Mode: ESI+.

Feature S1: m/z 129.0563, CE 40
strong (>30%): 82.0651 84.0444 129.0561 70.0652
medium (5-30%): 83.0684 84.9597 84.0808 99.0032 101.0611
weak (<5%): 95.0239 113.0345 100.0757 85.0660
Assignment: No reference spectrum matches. No formula scored well. The spectrum may be mixed. Eluted at 2.4 min.

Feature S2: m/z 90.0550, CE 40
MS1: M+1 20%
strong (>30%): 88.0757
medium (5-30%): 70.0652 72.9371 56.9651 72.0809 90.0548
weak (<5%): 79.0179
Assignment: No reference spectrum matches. No formula scored well. Eluted at 2.4 min.

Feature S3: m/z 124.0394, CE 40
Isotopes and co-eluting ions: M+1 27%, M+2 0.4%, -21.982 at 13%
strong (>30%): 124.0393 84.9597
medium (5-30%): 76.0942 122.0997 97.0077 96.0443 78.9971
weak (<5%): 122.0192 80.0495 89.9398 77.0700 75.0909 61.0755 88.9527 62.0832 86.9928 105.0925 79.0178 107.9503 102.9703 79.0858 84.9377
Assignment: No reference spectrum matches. No formula scored well. Losses from the precursor: CO to 96.0443, CO2 to 80.0495. By mass alone: 96.0443 C5H6NO+, 80.0495 C5H6N+, 79.0178 C5H3O+. Eluted at 2.4 min.

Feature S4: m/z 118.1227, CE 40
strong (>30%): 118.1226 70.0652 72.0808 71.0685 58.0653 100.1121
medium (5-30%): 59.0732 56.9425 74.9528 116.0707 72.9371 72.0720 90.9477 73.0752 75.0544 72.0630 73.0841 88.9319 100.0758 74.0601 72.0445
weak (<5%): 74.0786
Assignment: [M+H]+ of C6H15NO; best candidate, uncertain: N,N-Diethylethanolamine, CCN(CC)CCO. Class: Organonitrogen compounds. Confidence 0.64. The spectrum may be mixed. Eluted at 2.4 min.
Candidates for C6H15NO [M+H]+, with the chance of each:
- 0.64 N,N-Diethylethanolamine, CCN(CC)CCO
- 0.36 not listed
Peak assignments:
- 58.0653: C3H8N+ (C3H8O lost)
- 70.0652: C4H8N+ (C2H8O lost)
- 72.0808: C4H10N+ (C2H6O lost)
- 74.0601: C3H8NO+ (C3H8 lost)
- 100.1121: C6H14N+ (H2O lost)
- 118.1226: C6H16NO+ (precursor)

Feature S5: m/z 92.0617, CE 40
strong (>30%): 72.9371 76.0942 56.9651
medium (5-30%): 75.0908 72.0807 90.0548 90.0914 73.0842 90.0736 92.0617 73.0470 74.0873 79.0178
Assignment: Tentative composition C3H8NO2+. The selected precursor is its M+2 isotope peak. Eluted at 2.4 min.

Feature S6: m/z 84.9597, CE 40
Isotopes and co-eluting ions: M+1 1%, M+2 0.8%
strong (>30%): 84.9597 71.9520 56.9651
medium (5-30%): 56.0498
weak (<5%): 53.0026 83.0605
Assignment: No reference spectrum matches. No formula scored well. Losses from the precursor: CO to 56.9651. Eluted at 2.4 min.

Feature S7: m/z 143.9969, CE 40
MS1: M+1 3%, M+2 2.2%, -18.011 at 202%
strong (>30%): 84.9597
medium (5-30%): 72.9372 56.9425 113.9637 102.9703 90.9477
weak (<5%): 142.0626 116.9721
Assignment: Likely inorganic or metal-containing ion. Confidence 0.80. Eluted at 2.4 min.

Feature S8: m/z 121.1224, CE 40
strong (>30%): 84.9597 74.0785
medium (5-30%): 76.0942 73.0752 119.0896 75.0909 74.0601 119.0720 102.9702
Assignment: Tentative composition C6H17O2+. Another ion of the same compound would help confirm this. Much of the strong signal is not assigned to this ion. The spectrum may be mixed. Eluted at 2.4 min.

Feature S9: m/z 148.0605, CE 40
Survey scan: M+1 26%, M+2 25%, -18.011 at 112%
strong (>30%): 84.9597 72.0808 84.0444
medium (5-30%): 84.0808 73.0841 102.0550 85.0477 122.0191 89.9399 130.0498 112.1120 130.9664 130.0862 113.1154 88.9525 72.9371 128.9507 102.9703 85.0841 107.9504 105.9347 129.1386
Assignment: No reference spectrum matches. No formula scored well. Losses from the precursor: H2O to 130.0498, CH2O2 to 102.0550, CH2O2 + H2O to 84.0444. By mass alone: 130.0498 C5H8NO3+, 102.0550 C4H8NO2+, 84.0444 C4H6NO+, 72.0808 C4H10N+. Eluted at 2.4 min.

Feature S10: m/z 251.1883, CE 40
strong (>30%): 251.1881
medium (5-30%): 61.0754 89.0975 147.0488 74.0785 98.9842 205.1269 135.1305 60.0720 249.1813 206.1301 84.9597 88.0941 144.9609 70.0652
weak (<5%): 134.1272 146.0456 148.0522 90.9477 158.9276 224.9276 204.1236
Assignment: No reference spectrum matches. No formula scored well. Losses from the precursor: C2H7N to 206.1301. By mass alone: 70.0652 C4H8N+. Eluted at 2.4 min.

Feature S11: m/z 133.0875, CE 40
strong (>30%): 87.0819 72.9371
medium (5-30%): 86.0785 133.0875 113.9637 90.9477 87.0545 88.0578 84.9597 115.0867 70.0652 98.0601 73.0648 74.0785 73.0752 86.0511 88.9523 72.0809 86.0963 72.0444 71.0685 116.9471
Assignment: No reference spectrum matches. No formula scored well. Losses from the precursor: CH2O2 to 87.0819. By mass alone: 73.0648 C4H9O+, 72.0809 C4H10N+, 70.0652 C4H8N+. The spectrum may be mixed. Eluted at 2.4 min.

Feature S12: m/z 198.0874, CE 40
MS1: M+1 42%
strong (>30%): 110.0713 156.0767
medium (5-30%): 111.0746 152.0818 74.0964 176.9806 157.0801 180.1784 120.1114 61.0754 100.0758 153.0852 89.0975 76.0942 69.0700 118.9427 72.0808 58.0654 181.1915 95.0604 119.1356
weak (<5%): 135.9455
Assignment: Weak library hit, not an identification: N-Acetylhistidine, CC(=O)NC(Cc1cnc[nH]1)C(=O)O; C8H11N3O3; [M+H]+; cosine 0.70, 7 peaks. No formula scored well. Losses from the precursor: C2H2O to 156.0767, CH2O2 to 152.0818. By mass alone: 156.0767 C6H10N3O2+, 152.0818 C7H10N3O+, 110.0713 C5H8N3+, 100.0758 C5H10NO+, 95.0604 C5H7N2+, 74.0964 C4H12N+, 72.0808 C4H10N+, 69.0700 C5H9+, 58.0654 C3H8N+. Eluted at 2.4 min.

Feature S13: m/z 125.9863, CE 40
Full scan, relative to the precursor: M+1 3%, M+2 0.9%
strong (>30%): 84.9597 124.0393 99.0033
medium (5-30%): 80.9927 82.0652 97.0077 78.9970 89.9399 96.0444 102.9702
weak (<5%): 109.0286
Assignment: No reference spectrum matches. No formula scored well. Eluted at 2.4 min.

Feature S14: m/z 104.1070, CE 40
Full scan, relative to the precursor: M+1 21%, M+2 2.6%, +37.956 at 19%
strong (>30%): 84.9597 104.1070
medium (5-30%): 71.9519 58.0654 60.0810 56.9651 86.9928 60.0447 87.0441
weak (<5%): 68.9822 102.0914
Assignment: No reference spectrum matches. No formula scored well. Losses from the precursor: C2H6O to 58.0654. By mass alone: 60.0810 C3H10N+, 60.0447 C2H6NO+, 58.0654 C3H8N+. Eluted at 2.4 min.

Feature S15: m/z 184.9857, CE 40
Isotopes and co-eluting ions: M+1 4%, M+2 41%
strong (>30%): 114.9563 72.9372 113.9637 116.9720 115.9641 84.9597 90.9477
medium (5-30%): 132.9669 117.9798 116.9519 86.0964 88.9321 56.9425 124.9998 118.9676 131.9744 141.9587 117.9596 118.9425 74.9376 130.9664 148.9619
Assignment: Likely inorganic or metal-containing ion. Confidence 0.80. Eluted at 2.4 min.

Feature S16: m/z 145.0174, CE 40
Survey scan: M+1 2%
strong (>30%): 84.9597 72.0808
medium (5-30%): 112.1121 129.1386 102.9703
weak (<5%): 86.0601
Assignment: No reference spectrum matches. No formula scored well. Eluted at 2.4 min.

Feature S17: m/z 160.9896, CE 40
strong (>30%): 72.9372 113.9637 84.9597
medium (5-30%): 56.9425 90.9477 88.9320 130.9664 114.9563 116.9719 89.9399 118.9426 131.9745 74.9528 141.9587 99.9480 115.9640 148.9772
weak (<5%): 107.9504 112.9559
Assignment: Likely inorganic or metal-containing ion. Confidence 0.80. The spectrum may be mixed. Eluted at 2.4 min.

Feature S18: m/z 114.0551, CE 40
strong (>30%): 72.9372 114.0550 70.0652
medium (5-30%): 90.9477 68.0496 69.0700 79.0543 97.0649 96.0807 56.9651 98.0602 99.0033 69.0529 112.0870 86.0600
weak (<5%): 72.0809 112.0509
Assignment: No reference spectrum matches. No formula scored well. Losses from the precursor: CO2 to 70.0652. By mass alone: 98.0602 C5H8NO+, 86.0600 C4H8NO+, 70.0652 C4H8N+, 68.0496 C4H6N+. The spectrum may be mixed. Eluted at 2.4 min.

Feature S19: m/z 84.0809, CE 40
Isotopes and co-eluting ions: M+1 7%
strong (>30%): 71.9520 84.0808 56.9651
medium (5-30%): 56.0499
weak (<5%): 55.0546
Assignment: Tentative composition C5H10N+. Much of the strong signal is not assigned to this ion. Eluted at 2.4 min.

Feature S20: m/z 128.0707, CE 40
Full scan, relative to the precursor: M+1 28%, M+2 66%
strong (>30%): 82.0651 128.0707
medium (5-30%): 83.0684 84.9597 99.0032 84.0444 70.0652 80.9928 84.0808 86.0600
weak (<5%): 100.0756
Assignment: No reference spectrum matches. No formula scored well. Losses from the precursor: CH2O2 to 82.0651. By mass alone: 86.0600 C4H8NO+, 84.0808 C5H10N+, 84.0444 C4H6NO+, 82.0651 C5H8N+, 70.0652 C4H8N+. Eluted at 2.4 min.

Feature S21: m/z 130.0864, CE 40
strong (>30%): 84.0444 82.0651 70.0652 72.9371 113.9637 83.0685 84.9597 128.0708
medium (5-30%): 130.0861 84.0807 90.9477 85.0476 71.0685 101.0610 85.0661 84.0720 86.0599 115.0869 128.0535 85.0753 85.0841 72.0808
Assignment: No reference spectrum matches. No formula scored well. Losses from the precursor: C2H6O to 84.0444, C2H4O2 to 70.0652. By mass alone: 128.0708 C6H10NO2+, 86.0599 C4H8NO+, 84.0807 C5H10N+, 84.0444 C4H6NO+, 82.0651 C5H8N+, 72.0808 C4H10N+, 70.0652 C4H8N+. The spectrum may be mixed. Eluted at 2.4 min.

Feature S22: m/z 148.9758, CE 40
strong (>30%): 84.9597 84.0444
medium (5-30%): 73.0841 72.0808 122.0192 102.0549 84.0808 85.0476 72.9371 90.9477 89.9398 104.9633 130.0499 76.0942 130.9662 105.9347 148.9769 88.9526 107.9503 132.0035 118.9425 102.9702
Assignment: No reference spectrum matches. No formula scored well. Losses from the precursor: CH2O2 + H2O to 84.9597. The spectrum may be mixed. Eluted at 2.4 min.

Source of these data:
Sample origin: Caenorhabditis elegans
Treatment: heat shock
Extract: Unfractionated
Method: positive mode
Study: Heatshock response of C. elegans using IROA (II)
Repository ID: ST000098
